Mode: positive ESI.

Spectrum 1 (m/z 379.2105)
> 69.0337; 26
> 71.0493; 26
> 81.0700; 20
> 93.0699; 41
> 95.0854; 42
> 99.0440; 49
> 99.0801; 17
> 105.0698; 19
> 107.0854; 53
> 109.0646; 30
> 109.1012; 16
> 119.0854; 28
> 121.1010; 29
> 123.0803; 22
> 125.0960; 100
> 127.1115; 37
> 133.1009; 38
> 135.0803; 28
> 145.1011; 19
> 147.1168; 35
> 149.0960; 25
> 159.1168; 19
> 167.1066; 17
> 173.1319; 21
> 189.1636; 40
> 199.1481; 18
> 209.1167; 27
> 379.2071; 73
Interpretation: Ion formula probably C21H31O6+. A better scan would help confirm this. (p = 0.88). Observed at 4.2 min.
Peaks: 69.0337 C4H5O+ | 71.0493 C4H7O+ | 81.0700 C6H9+ | 93.0699 C7H9+ | 95.0854 C7H11+ | 99.0440 C5H7O2+ | 99.0801 C6H11O+ | 105.0698 C8H9+ | 107.0854 C8H11+ | 109.0646 C7H9O+ | 109.1012 C8H13+ | 119.0854 C9H11+ | 123.0803 C8H11O+ | 125.0960 C8H13O+ | 127.1115 C8H15O+ | 133.1009 C10H13+ | 135.0803 C9H11O+ | 145.1011 C11H13+ | 147.1168 C11H15+ | 149.0960 C10H13O+ | 159.1168 C12H15+ | 167.1066 C10H15O2+ | 173.1319 C13H17+ | 189.1636 C14H21+ | 199.1481 C15H19+ | 209.1167 C12H17O3+ | 379.2071 C21H31O6+ precursor

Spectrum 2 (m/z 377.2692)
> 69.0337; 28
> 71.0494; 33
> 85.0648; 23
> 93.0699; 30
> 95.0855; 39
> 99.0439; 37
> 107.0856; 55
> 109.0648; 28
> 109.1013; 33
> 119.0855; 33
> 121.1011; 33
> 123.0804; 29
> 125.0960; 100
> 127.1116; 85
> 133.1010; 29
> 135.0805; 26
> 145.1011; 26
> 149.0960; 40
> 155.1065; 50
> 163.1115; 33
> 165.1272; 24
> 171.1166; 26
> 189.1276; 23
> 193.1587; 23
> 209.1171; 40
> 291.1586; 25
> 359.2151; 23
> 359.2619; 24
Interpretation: Ion formula probably C23H37O4+. Another ion of the same compound would help confirm this. (p = 0.56). Observed at 4.2 min.
Peaks: 69.0337 C4H5O+ | 71.0494 C4H7O+ | 85.0648 C5H9O+ | 93.0699 C7H9+ | 95.0855 C7H11+ | 99.0439 C5H7O2+ | 107.0856 C8H11+ | 109.0648 C7H9O+ | 109.1013 C8H13+ | 119.0855 C9H11+ | 123.0804 C8H11O+ | 125.0960 C8H13O+ | 127.1116 C8H15O+ | 133.1010 C10H13+ | 135.0805 C9H11O+ | 145.1011 C11H13+ | 149.0960 C10H13O+ | 155.1065 C9H15O2+ | 163.1115 C11H15O+ | 165.1272 C11H17O+ | 171.1166 C13H15+ | 189.1276 C13H17O+ | 193.1587 C13H21O+ | 209.1171 C12H17O3+ | 291.1586 C17H23O4+ (loss of C6H14)

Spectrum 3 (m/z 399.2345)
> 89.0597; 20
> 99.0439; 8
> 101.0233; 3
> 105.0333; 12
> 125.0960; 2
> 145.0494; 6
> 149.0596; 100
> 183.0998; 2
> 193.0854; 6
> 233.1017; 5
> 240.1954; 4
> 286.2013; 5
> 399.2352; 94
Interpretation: Ion C19H36NaO7+, likely [M+Na]+ of C19H36O7; structure open. A better scan would help confirm this. (p = 0.71). Observed at 4.2 min.
Peaks: 89.0597 C4H9O2+ | 99.0439 C5H7O2+ | 105.0333 C7H5O+ | 145.0494 C6H9O4+ | 149.0596 C9H9O2+ | 193.0854 C11H13O3+ | 233.1017 C10H17O6+ | 399.2352 C19H36NaO7+ precursor

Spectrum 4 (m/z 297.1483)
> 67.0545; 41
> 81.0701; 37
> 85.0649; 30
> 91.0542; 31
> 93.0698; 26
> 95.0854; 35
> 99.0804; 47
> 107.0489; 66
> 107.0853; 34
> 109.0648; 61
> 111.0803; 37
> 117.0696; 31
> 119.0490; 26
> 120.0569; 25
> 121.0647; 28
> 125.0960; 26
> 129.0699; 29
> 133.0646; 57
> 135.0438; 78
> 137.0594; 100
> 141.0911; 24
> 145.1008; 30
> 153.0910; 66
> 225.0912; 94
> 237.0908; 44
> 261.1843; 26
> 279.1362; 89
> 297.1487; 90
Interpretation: The ion is C19H21O3+. A better scan would help confirm this. (p = 0.97). Observed at 4.2 min.
Possible structures (probability): Cc1ccc2c3c1C(=O)CCC(C)(O)C3C(=O)C(C(C)(C)O)=C2 as [M+H-H2O]+, p=0.07 | Cryptotanshinone, CC1COC2=C1C(=O)C(=O)c1c2ccc2c1CCCC2(C)C as [M+H]+, p=0.06 | something else, p=0.87
Peaks: 67.0545 C5H7+ | 81.0701 C6H9+ | 85.0649 C5H9O+ | 91.0542 C7H7+ | 93.0698 C7H9+ | 95.0854 C7H11+ | 99.0804 C6H11O+ | 107.0489 C7H7O+ | 107.0853 C8H11+ | 109.0648 C7H9O+ | 111.0803 C7H11O+ | 117.0696 C9H9+ | 119.0490 C8H7O+ | 120.0569 C8H8O+• | 121.0647 C8H9O+ | 125.0960 C8H13O+ | 129.0699 C10H9+ | 133.0646 C9H9O+ | 135.0438 C8H7O2+ | 137.0594 C8H9O2+ | 141.0911 C8H13O2+ | 145.1008 C11H13+ | 153.0910 C9H13O2+ | 225.0912 C15H13O2+ (loss of C4H8O) | 237.0908 C16H13O2+ (loss of C3H8O) | 297.1487 C19H21O3+ precursor

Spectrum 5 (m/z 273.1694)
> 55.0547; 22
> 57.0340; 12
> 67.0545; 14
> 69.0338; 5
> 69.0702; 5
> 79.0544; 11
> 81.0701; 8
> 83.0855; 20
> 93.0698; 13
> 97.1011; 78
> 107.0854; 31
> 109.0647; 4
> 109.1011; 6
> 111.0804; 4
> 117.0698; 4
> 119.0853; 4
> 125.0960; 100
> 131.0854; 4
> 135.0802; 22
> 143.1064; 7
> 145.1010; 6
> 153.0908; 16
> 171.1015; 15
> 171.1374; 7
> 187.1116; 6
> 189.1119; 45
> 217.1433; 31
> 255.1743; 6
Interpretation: Ion C14H25O5+, likely [M+H]+ of C14H24O5; structure open. (p = 0.82). Observed at 4.2 min.
Peaks: 55.0547 C4H7+ | 57.0340 C3H5O+ | 67.0545 C5H7+ | 69.0338 C4H5O+ | 69.0702 C5H9+ | 79.0544 C6H7+ | 81.0701 C6H9+ | 83.0855 C6H11+ | 93.0698 C7H9+ | 97.1011 C7H13+ | 107.0854 C8H11+ | 109.1011 C8H13+ | 119.0853 C9H11+ | 125.0960 C8H13O+ | 135.0802 C9H11O+ | 143.1064 C8H15O2+ | 145.1010 C11H13+ | 153.0908 C9H13O2+ | 171.1015 C9H15O3+ | 171.1374 C10H19O2+ | 187.1116 C13H15O+ (loss of CH10O4) | 189.1119 C9H17O4+ (loss of C5H8O) | 217.1433 C11H21O4+ (loss of C3H4O)

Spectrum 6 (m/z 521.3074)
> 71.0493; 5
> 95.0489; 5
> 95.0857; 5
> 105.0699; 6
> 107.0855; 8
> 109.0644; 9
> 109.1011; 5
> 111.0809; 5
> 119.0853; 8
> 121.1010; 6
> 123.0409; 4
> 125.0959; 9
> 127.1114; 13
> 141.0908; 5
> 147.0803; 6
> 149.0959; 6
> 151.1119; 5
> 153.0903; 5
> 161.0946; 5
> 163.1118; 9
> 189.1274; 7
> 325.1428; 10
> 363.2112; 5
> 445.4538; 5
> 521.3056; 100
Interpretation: Ion formula probably C27H46NaO8+. Another ion of the same compound would help confirm this. (p = 0.62). Observed at 4.3 min.
Peaks: 71.0493 C4H7O+ | 95.0489 C6H7O+ | 95.0857 C7H11+ | 105.0699 C8H9+ | 107.0855 C8H11+ | 109.0644 C7H9O+ | 109.1011 C8H13+ | 111.0809 C7H11O+ | 119.0853 C9H11+ | 123.0409 C5H8NaO2+ | 125.0959 C8H13O+ | 127.1114 C8H15O+ | 141.0908 C8H13O2+ | 147.0803 C10H11O+ | 149.0959 C10H13O+ | 151.1119 C10H15O+ | 153.0903 C9H13O2+ | 163.1118 C11H15O+ | 189.1274 C13H17O+ | 521.3056 C27H46NaO8+ precursor

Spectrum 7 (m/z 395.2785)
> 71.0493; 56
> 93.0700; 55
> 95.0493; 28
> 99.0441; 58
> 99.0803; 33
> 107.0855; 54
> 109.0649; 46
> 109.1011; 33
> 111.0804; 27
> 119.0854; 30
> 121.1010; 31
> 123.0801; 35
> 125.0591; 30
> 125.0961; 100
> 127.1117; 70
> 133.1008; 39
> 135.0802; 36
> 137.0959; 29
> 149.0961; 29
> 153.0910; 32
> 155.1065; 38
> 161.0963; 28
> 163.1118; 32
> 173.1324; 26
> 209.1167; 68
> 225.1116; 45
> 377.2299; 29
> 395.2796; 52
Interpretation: Ion C23H39O5+, likely [M+H]+ of C23H38O5; structure open. (p = 0.85). Observed at 4.3 min.
Peaks: 71.0493 C4H7O+ | 93.0700 C7H9+ | 95.0493 C6H7O+ | 99.0441 C5H7O2+ | 99.0803 C6H11O+ | 107.0855 C8H11+ | 109.0649 C7H9O+ | 109.1011 C8H13+ | 111.0804 C7H11O+ | 119.0854 C9H11+ | 123.0801 C8H11O+ | 125.0591 C7H9O2+ | 125.0961 C8H13O+ | 127.1117 C8H15O+ | 133.1008 C10H13+ | 135.0802 C9H11O+ | 137.0959 C9H13O+ | 149.0961 C10H13O+ | 153.0910 C9H13O2+ | 155.1065 C9H15O2+ | 161.0963 C11H13O+ | 163.1118 C11H15O+ | 173.1324 C13H17+ | 209.1167 C12H17O3+ | 225.1116 C12H17O4+ | 395.2796 C23H39O5+ precursor

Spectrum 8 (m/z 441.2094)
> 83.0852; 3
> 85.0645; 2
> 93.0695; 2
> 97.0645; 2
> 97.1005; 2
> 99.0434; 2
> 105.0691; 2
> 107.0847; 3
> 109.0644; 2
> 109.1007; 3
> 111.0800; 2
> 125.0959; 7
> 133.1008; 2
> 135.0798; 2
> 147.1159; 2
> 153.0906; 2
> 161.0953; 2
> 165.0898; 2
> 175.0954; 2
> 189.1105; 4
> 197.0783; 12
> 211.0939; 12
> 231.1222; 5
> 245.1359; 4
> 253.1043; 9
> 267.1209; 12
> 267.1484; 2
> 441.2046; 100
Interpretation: Small ions: 133.1008 C10H13+, 125.0959 C8H13O+, 111.0800 C7H11O+, 109.1007 C8H13+, 109.0644 C7H9O+, 97.0645 C6H9O+, 93.0695 C7H9+, 85.0645 C5H9O+, 83.0852 C6H11+. Observed at 4.3 min.

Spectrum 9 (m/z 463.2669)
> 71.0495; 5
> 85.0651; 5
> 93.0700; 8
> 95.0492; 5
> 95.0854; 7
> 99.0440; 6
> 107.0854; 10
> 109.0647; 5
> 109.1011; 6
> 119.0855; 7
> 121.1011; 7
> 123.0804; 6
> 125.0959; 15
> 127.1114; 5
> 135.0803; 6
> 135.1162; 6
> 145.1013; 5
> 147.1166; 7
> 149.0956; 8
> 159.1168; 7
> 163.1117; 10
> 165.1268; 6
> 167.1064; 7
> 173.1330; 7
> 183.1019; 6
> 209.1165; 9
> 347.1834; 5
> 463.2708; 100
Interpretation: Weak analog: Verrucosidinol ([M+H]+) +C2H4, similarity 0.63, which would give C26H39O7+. Small ions: 165.1268 C11H17O+, 163.1117 C11H15O+, 159.1168 C12H15+, 149.0956 C10H13O+, 147.1166 C11H15+, 145.1013 C11H13+, 135.0803 C9H11O+, 127.1114 C8H15O+, 125.0959 C8H13O+, 123.0804 C8H11O+, 119.0855 C9H11+, 109.1011 C8H13+, 109.0647 C7H9O+, 107.0854 C8H11+, 99.0440 C5H7O2+, 95.0854 C7H11+, 95.0492 C6H7O+, 93.0700 C7H9+, 85.0651 C5H9O+, 71.0495 C4H7O+. Observed at 4.3 min.

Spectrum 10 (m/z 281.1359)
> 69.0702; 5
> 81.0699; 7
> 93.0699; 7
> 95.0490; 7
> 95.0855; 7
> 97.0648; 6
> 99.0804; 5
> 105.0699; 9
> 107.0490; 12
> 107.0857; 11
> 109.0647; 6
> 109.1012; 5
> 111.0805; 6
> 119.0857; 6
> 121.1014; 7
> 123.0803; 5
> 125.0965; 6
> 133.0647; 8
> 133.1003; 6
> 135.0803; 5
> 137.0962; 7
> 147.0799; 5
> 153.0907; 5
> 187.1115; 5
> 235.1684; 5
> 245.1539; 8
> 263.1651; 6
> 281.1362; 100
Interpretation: Ion formula probably C13H22NaO5+. Another ion of the same compound would help confirm this. (p = 0.90). Observed at 4.3 min.
Peaks: 69.0702 C5H9+ | 81.0699 C6H9+ | 93.0699 C7H9+ | 95.0490 C6H7O+ | 95.0855 C7H11+ | 97.0648 C6H9O+ | 99.0804 C6H11O+ | 105.0699 C8H9+ | 107.0490 C7H7O+ | 107.0857 C8H11+ | 109.0647 C7H9O+ | 109.1012 C8H13+ | 111.0805 C7H11O+ | 119.0857 C9H11+ | 123.0803 C8H11O+ | 125.0965 C8H13O+ | 133.0647 C9H9O+ | 133.1003 C10H13+ | 135.0803 C9H11O+ | 137.0962 C9H13O+ | 147.0799 C10H11O+ | 153.0907 C9H13O2+ | 187.1115 C13H15O+ (loss of H7NaO4) | 281.1362 C13H22NaO5+ precursor

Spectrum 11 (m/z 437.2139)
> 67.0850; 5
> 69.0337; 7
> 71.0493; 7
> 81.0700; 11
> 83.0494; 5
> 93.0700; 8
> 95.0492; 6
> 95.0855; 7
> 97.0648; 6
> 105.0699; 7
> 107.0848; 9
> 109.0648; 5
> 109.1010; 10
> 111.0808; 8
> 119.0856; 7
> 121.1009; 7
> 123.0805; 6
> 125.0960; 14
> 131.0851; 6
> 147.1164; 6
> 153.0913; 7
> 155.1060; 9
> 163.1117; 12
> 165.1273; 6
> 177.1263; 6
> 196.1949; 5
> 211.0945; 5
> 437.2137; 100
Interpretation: Ion C21H34NaO8+, likely [M+Na]+ of C21H34O8; structure open. A better scan would help confirm this. (p = 0.79). Observed at 4.4 min.
Peaks: 69.0337 C4H5O+ | 71.0493 C4H7O+ | 81.0700 C6H9+ | 83.0494 C5H7O+ | 93.0700 C7H9+ | 95.0492 C6H7O+ | 95.0855 C7H11+ | 97.0648 C6H9O+ | 105.0699 C8H9+ | 107.0848 C8H11+ | 109.0648 C7H9O+ | 109.1010 C8H13+ | 111.0808 C7H11O+ | 119.0856 C9H11+ | 123.0805 C8H11O+ | 125.0960 C8H13O+ | 131.0851 C10H11+ | 147.1164 C11H15+ | 153.0913 C9H13O2+ | 155.1060 C9H15O2+ | 163.1117 C11H15O+ | 165.1273 C11H17O+ | 177.1263 C12H17O+ | 211.0945 C9H16NaO4+ | 437.2137 C21H34NaO8+ precursor

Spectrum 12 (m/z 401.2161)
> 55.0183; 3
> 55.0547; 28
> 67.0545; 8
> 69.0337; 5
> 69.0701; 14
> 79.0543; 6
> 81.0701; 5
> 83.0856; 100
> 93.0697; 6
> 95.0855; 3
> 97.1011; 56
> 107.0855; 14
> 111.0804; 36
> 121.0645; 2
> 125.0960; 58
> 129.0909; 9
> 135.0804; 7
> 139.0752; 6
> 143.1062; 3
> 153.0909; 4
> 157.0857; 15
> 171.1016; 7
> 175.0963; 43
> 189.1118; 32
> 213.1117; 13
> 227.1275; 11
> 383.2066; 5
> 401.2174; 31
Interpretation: Ion formula probably C20H33O8+. (p = 0.70). Observed at 4.4 min.
Peaks: 55.0547 C4H7+ | 67.0545 C5H7+ | 69.0337 C4H5O+ | 69.0701 C5H9+ | 79.0543 C6H7+ | 81.0701 C6H9+ | 83.0856 C6H11+ | 93.0697 C7H9+ | 97.1011 C7H13+ | 107.0855 C8H11+ | 111.0804 C7H11O+ | 125.0960 C8H13O+ | 129.0909 C7H13O2+ | 135.0804 C9H11O+ | 139.0752 C8H11O2+ | 153.0909 C9H13O2+ | 157.0857 C8H13O3+ | 171.1016 C9H15O3+ | 175.0963 C8H15O4+ | 189.1118 C9H17O4+ | 213.1117 C11H17O4+ | 227.1275 C12H19O4+ | 383.2066 C20H31O7+ (loss of H2O) | 401.2174 C20H33O8+ precursor

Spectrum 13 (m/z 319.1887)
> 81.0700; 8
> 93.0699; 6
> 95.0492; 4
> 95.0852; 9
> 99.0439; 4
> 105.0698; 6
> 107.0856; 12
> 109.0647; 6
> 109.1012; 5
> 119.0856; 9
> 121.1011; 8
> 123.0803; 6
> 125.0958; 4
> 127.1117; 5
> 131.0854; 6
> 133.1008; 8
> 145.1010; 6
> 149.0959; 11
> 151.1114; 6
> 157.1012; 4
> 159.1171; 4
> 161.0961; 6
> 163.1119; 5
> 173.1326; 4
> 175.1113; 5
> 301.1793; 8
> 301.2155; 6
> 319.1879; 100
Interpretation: Precursor loses H2O to 301.1793. Small ions: 173.1326 C13H17+, 163.1119 C11H15O+, 159.1171 C12H15+, 157.1012 C12H13+, 151.1114 C10H15O+, 149.0959 C10H13O+, 145.1010 C11H13+, 133.1008 C10H13+, 131.0854 C10H11+, 127.1117 C8H15O+, 125.0958 C8H13O+, 123.0803 C8H11O+, 119.0856 C9H11+, 109.1012 C8H13+, 109.0647 C7H9O+, 107.0856 C8H11+, 105.0698 C8H9+, 99.0439 C5H7O2+, 95.0852 C7H11+, 95.0492 C6H7O+, 93.0699 C7H9+, 81.0700 C6H9+. Observed at 4.4 min.

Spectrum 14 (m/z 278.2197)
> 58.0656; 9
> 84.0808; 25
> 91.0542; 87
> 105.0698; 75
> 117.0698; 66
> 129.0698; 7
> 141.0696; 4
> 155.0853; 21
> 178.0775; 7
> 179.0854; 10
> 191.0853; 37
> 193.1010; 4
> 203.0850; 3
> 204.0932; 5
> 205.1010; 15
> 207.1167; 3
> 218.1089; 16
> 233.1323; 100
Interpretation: Small ions: 84.0808 C5H10N+, 58.0656 C3H8N+. Commonly read as 84.0808 (lysine or pipecolate immonium), though other structures fit. Observed at 4.4 min.

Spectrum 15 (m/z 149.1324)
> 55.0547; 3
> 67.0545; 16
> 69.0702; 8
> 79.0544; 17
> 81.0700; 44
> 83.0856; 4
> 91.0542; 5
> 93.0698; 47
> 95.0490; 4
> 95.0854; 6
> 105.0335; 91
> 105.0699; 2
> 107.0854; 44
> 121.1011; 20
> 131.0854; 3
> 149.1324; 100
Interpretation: The ion is C11H17+. (p = 1.00). Observed at 4.4 min.
Peaks: 67.0545 C5H7+ (loss of C6H10) | 69.0702 C5H9+ (loss of C6H8) | 79.0544 C6H7+ (loss of C5H10) | 81.0700 C6H9+ (loss of C5H8) | 91.0542 C7H7+ (loss of C4H10) | 93.0698 C7H9+ (loss of C4H8) | 95.0854 C7H11+ (loss of C4H6) | 107.0854 C8H11+ (loss of C3H6) | 149.1324 C11H17+ precursor

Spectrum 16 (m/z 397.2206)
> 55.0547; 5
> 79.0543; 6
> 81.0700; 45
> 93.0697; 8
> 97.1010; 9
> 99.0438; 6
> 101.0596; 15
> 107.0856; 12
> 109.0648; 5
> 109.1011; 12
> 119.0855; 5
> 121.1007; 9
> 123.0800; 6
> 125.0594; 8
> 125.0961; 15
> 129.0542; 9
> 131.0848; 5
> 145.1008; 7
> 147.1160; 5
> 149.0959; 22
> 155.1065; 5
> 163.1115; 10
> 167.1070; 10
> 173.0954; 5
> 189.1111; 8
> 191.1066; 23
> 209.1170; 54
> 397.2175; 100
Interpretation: Tentative formulas, best first: C21H33O7+ 0.71. Top candidate: [M+H]+ of C21H32O7. Under C21H33O7+: main product ions: 209.1170 C12H17O3+, 191.1066 C12H15O2+, 189.1111 C9H17O4+, 173.0954 C12H13O+, 167.1070 C10H15O2+, 163.1115 C11H15O+, 155.1065 C9H15O2+, 149.0959 C10H13O+, 147.1160 C11H15+, 145.1008 C11H13+, 131.0848 C10H11+, 129.0542 C6H9O3+, 125.0961 C8H13O+, 125.0594 C7H9O2+, 123.0800 C8H11O+, 119.0855 C9H11+, 109.1011 C8H13+, 109.0648 C7H9O+, 107.0856 C8H11+, 101.0596 C5H9O2+, 99.0438 C5H7O2+, 97.1010 C7H13+, 93.0697 C7H9+, 81.0700 C6H9+, 79.0543 C6H7+, 55.0547 C4H7+. Observed at 4.4 min.

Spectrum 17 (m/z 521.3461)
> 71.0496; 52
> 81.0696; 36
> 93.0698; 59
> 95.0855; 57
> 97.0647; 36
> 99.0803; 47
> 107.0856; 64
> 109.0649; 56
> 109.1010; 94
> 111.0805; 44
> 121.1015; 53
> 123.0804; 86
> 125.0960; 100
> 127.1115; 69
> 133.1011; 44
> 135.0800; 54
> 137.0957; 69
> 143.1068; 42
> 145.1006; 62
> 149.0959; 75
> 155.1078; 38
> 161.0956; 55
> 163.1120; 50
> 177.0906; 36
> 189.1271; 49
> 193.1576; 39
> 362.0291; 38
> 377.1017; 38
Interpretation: Ion formula probably C30H49O7+. (p = 0.80). Observed at 4.5 min.
Peaks: 71.0496 C4H7O+ | 81.0696 C6H9+ | 93.0698 C7H9+ | 95.0855 C7H11+ | 97.0647 C6H9O+ | 99.0803 C6H11O+ | 107.0856 C8H11+ | 109.0649 C7H9O+ | 109.1010 C8H13+ | 111.0805 C7H11O+ | 123.0804 C8H11O+ | 125.0960 C8H13O+ | 127.1115 C8H15O+ | 133.1011 C10H13+ | 135.0800 C9H11O+ | 137.0957 C9H13O+ | 143.1068 C8H15O2+ | 145.1006 C11H13+ | 149.0959 C10H13O+ | 161.0956 C11H13O+ | 163.1120 C11H15O+ | 177.0906 C11H13O2+ | 189.1271 C13H17O+ | 193.1576 C13H21O+

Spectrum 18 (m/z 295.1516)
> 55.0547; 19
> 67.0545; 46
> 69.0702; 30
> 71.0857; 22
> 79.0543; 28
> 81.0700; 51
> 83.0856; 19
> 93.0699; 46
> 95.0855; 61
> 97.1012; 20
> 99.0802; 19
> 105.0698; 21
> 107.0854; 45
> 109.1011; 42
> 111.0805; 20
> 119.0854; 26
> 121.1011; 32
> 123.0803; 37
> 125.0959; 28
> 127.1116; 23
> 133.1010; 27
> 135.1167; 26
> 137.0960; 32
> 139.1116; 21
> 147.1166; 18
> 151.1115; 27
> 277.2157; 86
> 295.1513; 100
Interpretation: Ion formula probably C14H24NaO5+. (p = 0.52). Observed at 4.5 min.
Peaks: 55.0547 C4H7+ | 67.0545 C5H7+ | 69.0702 C5H9+ | 71.0857 C5H11+ | 79.0543 C6H7+ | 81.0700 C6H9+ | 83.0856 C6H11+ | 93.0699 C7H9+ | 95.0855 C7H11+ | 97.1012 C7H13+ | 99.0802 C6H11O+ | 105.0698 C8H9+ | 107.0854 C8H11+ | 109.1011 C8H13+ | 111.0805 C7H11O+ | 119.0854 C9H11+ | 123.0803 C8H11O+ | 125.0959 C8H13O+ | 127.1116 C8H15O+ | 133.1010 C10H13+ | 135.1167 C10H15+ | 137.0960 C9H13O+ | 139.1116 C9H15O+ | 147.1166 C11H15+ | 151.1115 C10H15O+ | 295.1513 C14H24NaO5+ precursor

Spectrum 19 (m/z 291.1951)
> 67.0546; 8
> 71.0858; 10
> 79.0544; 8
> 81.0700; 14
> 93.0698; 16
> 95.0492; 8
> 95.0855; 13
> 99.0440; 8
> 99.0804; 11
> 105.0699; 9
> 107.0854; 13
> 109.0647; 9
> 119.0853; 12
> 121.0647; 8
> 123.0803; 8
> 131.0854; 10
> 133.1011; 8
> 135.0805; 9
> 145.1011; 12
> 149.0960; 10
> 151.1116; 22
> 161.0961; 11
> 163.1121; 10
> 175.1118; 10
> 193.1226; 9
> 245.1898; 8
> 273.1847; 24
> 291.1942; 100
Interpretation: A weak lead: FA 18:4;O2, C18H28O4, [M+H-H2O]+. (p = 0.50). Observed at 4.5 min.
Peaks: 67.0546 C5H7+ | 71.0858 C5H11+ | 79.0544 C6H7+ | 81.0700 C6H9+ | 93.0698 C7H9+ | 95.0492 C6H7O+ | 95.0855 C7H11+ | 99.0440 C5H7O2+ | 99.0804 C6H11O+ | 105.0699 C8H9+ | 107.0854 C8H11+ | 109.0647 C7H9O+ | 119.0853 C9H11+ | 121.0647 C8H9O+ | 123.0803 C8H11O+ | 131.0854 C10H11+ | 133.1011 C10H13+ | 135.0805 C9H11O+ | 145.1011 C11H13+ | 149.0960 C10H13O+ | 151.1116 C10H15O+ | 161.0961 C11H13O+ | 163.1121 C11H15O+ | 175.1118 C12H15O+ | 193.1226 C12H17O2+ (loss of C6H10O) | 245.1898 C17H25O+ (loss of CH2O2) | 273.1847 C18H25O2+ (loss of H2O) | 291.1942 C18H27O3+ precursor

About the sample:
Source given for the study: environmental samples
Instrument: Q Exactive
Method: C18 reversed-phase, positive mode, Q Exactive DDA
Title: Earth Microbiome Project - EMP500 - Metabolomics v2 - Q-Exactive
